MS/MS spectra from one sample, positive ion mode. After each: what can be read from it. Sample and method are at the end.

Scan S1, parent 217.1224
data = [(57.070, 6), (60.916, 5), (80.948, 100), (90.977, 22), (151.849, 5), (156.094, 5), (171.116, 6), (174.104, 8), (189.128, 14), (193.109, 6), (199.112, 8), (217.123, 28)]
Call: Ion formula probably C14H17O2+. Possibly formed in the source. Some main peaks are unassigned, so the spectrum may be mixed. Observed at 7.1 min.

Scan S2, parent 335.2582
data = [(51.908, 5), (57.070, 100, "C4H9+"), (99.050, 5), (151.112, 17, "C10H15O+"), (235.170, 15, "C15H23O2+"), (335.255, 12, "C21H35O3+ (precursor)")]
Call: Ion C21H35O3+, likely [M+H]+ of C21H34O3; structure open. Observed at 6.9 min.

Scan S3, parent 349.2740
data = [(55.055, 4, "C4H7+"), (57.070, 38, "C4H9+"), (69.070, 44, "C5H9+"), (85.102, 4, "C6H13+"), (89.060, 9), (91.865, 5), (111.117, 100, "C8H15+"), (121.101, 8, "C9H13+"), (183.102, 25, "C10H15O3+"), (191.142, 6, "C13H19O+"), (219.140, 5), (237.148, 22, "C14H21O3+"), (239.164, 29, "C14H23O3+"), (247.205, 5, "C17H27O+"), (275.201, 8, "C18H27O2+ (loss of C4H10O)"), (293.211, 27, "C18H29O3+ (loss of C4H8)"), (349.271, 16, "C22H37O3+ (precursor)")]
Call: Ion C22H37O3+, likely [M+H]+ of C22H36O3; structure open. Observed at 6.7 min.

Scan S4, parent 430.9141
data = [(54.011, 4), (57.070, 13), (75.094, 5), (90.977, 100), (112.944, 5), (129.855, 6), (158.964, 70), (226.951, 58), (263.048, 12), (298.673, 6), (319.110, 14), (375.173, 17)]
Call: Probably not a sample metabolite as such: salt cluster ion, C6H6O12Na7+. Observed at 7.4 min.

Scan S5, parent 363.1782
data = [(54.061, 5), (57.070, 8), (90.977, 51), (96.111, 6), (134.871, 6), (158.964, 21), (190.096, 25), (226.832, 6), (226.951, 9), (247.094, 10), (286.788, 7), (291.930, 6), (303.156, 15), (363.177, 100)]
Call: Mass differences fit C2H4O2 to 303.156. Fragments with one fitting formula: 57.070 C4H9+. Formula: undetermined. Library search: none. Observed at 6.1 min.

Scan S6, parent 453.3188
data = [(53.025, 3), (65.980, 3), (97.061, 4), (104.011, 4), (171.063, 13, "C6H12NaO4+"), (215.090, 14, "C8H16NaO5+"), (453.319, 100, "C24H46NaO6+ (precursor)")]
Call: Ion formula probably C24H46NaO6+. Observed at 6.2 min.
Candidates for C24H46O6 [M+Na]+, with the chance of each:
  COC(=O)CCCCCCCCCCCCCCC(C)OC1OC(C)C(O)CC1O, p=11%
  none of these, p=89%

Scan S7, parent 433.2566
data = [(57.070, 13, "C4H9+"), (86.092, 4), (137.060, 13, "C8H9O2+"), (175.111, 7, "C12H15O+"), (193.122, 29, "C12H17O2+"), (249.186, 14), (289.178, 100, "C16H26NaO3+"), (316.360, 6), (318.378, 6), (373.236, 21, "C21H34NaO4+ (loss of C2H4O2)"), (409.760, 6), (424.459, 5), (433.252, 6, "C23H38NaO6+ (precursor)")]
Call: Ion formula probably C23H38NaO6+. Observed at 7.4 min.

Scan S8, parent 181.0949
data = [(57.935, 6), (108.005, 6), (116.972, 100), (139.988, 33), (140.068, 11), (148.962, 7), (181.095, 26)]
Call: Ion formula probably C7H14N2NaO2+. Some main peaks are unassigned, so the spectrum may be mixed. Observed at 7.3 min.

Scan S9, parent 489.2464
data = [(57.070, 17, "C4H9+"), (80.948, 7), (175.079, 6), (203.108, 9, "C13H15O2+"), (259.170, 16), (319.261, 7), (383.222, 31, "C24H31O4+"), (429.235, 7), (471.235, 100, "C25H36NaO7+ (loss of H2O)"), (489.246, 33, "C25H38NaO8+ (precursor)")]
Call: Ion formula probably C25H38NaO8+. Observed at 7.2 min.

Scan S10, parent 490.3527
data = [(167.107, 5, "C10H15O2+"), (177.127, 7, "C12H17O+"), (233.190, 89, "C16H25O+"), (235.169, 7, "C15H23O2+"), (301.180, 100, "C19H25O3+"), (357.242, 75, "C23H33O3+")]
Call: Composition C29H48NO5+; not identified further. Class: Prenol lipids. This scan alone may not settle the call. Observed at 7.1 min.

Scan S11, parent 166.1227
data = [(57.070, 1, "C4H9+"), (74.062, 1), (81.070, 1, "C6H9+ (loss of C4H7NO)"), (102.022, 1), (110.060, 3, "C6H8NO+ (loss of C4H8)"), (115.964, 3), (116.972, 1), (124.087, 10), (125.071, 1), (133.975, 1), (136.075, 3, "C8H10NO+ (loss of C2H6)"), (138.091, 5, "C8H12NO+ (loss of C2H4)"), (138.128, 1, "C9H16N+ (loss of CO)"), (142.967, 4), (150.091, 1, "C9H12NO+ (loss of CH4)"), (151.099, 11, "C9H13NO+•"), (166.123, 100, "C10H16NO+ (precursor)")]
Call: Ion formula probably C10H16NO+. Observed at 6.4 min.

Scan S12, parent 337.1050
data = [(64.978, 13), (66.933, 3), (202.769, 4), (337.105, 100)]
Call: Ion formula probably C18H18NaO5+. This scan alone may not settle the call. Observed at 6.0 min.

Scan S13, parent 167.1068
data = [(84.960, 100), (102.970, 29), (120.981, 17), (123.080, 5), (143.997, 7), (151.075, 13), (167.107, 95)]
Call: Ion formula probably C10H15O2+. Another ion of the same compound would help confirm this. Some main peaks are unassigned, so the spectrum may be mixed. Observed at 7.2 min.

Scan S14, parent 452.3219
data = [(57.070, 14, "C4H9+"), (89.060, 67, "C4H9O2+"), (101.096, 12, "C6H13O+"), (107.070, 11, "C4H11O3+"), (111.044, 9, "C6H7O2+"), (145.122, 71, "C8H17O2+"), (155.070, 76, "C8H11O3+"), (157.086, 10, "C8H13O3+"), (163.133, 100, "C8H19O3+"), (171.150, 8), (173.081, 14, "C8H13O4+"), (217.107, 27, "C10H17O5+"), (255.159, 18), (273.169, 12), (317.198, 35), (352.986, 8), (356.071, 8)]
Call: Tentatively Bis[2-(2-butoxyethoxy)ethyl] hexandioate, CCCCOCCOCCOC(=O)CCCCC(=O)OCCOCCOCCCC (C22H42O8, [M+NH4]+). Observed at 6.5 min.
Candidates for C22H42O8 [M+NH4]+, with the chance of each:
  Bis[2-(2-butoxyethoxy)ethyl] hexandioate, CCCCOCCOCCOC(=O)CCCCC(=O)OCCOCCOCCCC, p=70%
  bis[2-(2-butoxyethoxy)ethyl] 2-propylpropanedioate, CCCCOCCOCCOC(=O)C(CCC)C(=O)OCCOCCOCCCC, p=3%
  none of these, p=27%

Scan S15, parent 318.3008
data = [(56.050, 6, "C3H6N+"), (57.071, 3, "C4H9+"), (58.066, 5, "C3H8N+"), (74.060, 9, "C3H8NO+"), (88.076, 14, "C4H10NO+"), (107.925, 3), (118.086, 3, "C5H12NO2+"), (122.081, 9, "C4H12NO3+"), (270.279, 38, "C17H36NO+ (loss of CH4O2)"), (300.289, 4, "C18H38NO2+ (loss of H2O)"), (318.301, 100, "C18H40NO3+ (precursor)")]
Call: Tentatively N,N-bis(2-hydroxyethyl)tetradecan-1-amine oxide, CCCCCCCCCCCCCC[N+]([O-])(CCO)CCO or a related isomer (C18H39NO3, [M+H]+). Class: Organonitrogen compounds. Observed at 5.8 min.
Candidates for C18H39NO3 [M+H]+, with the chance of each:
  N,N-bis(2-hydroxyethyl)tetradecan-1-amine oxide, CCCCCCCCCCCCCC[N+]([O-])(CCO)CCO, p=69%
  none of these, p=31%

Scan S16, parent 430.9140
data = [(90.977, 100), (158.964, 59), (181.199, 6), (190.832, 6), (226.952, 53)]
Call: Probably not a sample metabolite as such: salt cluster ion, C6H6O12Na7+. Observed at 7.0 min.

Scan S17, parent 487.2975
data = [(57.070, 36, "C4H9+"), (263.047, 38, "C13H12O4P+"), (319.110, 54, "C17H20O4P+"), (375.172, 100, "C21H28O4P+"), (431.234, 18, "C25H36O4P+ (loss of C4H8)")]
Call: Tentatively CC(C)(C)c1cc2c(c(C(C)(C)C)c1)OP(=O)(O)Oc1c(cc(C(C)(C)C)cc1C(C)(C)C)C2 (C29H43O4P, [M+H]+). Class: Organic phosphoric acids and derivatives. Observed at 7.3 min.
Candidates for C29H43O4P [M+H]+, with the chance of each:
  CC(C)(C)c1cc2c(c(C(C)(C)C)c1)OP(=O)(O)Oc1c(cc(C(C)(C)C)cc1C(C)(C)C)C2, p=53%
  CC(C)(C)c1ccc2c(C(C)(C)C)c1Cc1c(C(C)(C)C)ccc(c1C(C)(C)C)OP(=O)(O)O2, p=4%
  COP1(=O)Oc2c(cc(C(C)(C)C)cc2C(C)(C)C)-c2cc(C(C)(C)C)cc(C(C)(C)C)c2O1, p=4%
  CC(C)(C)c1cc2c(c(C(C)(C)C)c1)Cc1c(cc(C(C)(C)C)cc1C(C)(C)C)OP(=O)(O)O2, p=4%
  none of these, p=35%

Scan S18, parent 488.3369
data = [(68.042, 6), (83.906, 5), (165.169, 6), (222.850, 6), (233.190, 87, "C16H25O+"), (301.180, 100, "C19H25O3+"), (328.352, 7), (357.243, 59, "C23H33O3+"), (366.816, 7)]
Call: Ion C29H46NO5+, likely [M+NH4]+ of C29H42O5; structure open. Class: Benzene and substituted derivatives. Observed at 7.1 min.

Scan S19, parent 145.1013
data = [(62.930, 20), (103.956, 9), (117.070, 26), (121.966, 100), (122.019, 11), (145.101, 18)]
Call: Composition C11H13+; not identified further. This scan alone may not settle the call. Some main peaks are unassigned, so the spectrum may be mixed. Observed at 7.4 min.

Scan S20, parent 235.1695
data = [(57.070, 21, "C4H9+"), (91.867, 2), (179.107, 30, "C11H15O2+ (loss of C4H8)"), (235.169, 100, "C15H23O2+ (precursor)")]
Call: Tentatively 3,5-Ditert-butyl-4-hydroxybenzaldehyde, CC(C)(C)c1cc(C=O)cc(C(C)(C)C)c1O or a related isomer (C15H22O2, [M+H]+). Observed at 6.3 min.
Candidates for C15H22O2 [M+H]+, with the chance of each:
  3,5-Ditert-butyl-4-hydroxybenzaldehyde, CC(C)(C)c1cc(C=O)cc(C(C)(C)C)c1O, p=49%
  3,5-Di-tert-butylsalicylaldehyde, CC(C)(C)c1cc(C=O)c(O)c(C(C)(C)C)c1, p=14%
  [2,6-di(butan-2-yl)phenyl] formate, CCC(C)c1cccc(C(C)CC)c1OC=O, p=5%
  none of these, p=32%

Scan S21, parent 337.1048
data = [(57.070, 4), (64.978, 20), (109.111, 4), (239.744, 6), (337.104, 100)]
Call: Ion formula probably C18H18NaO5+. This scan alone may not settle the call. Observed at 6.4 min.

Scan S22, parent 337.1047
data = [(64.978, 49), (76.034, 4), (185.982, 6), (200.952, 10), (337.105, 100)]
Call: Ion formula probably C18H18NaO5+. This scan alone may not settle the call. Observed at 7.1 min.

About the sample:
Source given for the study: environmental samples
Acquired on: Q Exactive
Study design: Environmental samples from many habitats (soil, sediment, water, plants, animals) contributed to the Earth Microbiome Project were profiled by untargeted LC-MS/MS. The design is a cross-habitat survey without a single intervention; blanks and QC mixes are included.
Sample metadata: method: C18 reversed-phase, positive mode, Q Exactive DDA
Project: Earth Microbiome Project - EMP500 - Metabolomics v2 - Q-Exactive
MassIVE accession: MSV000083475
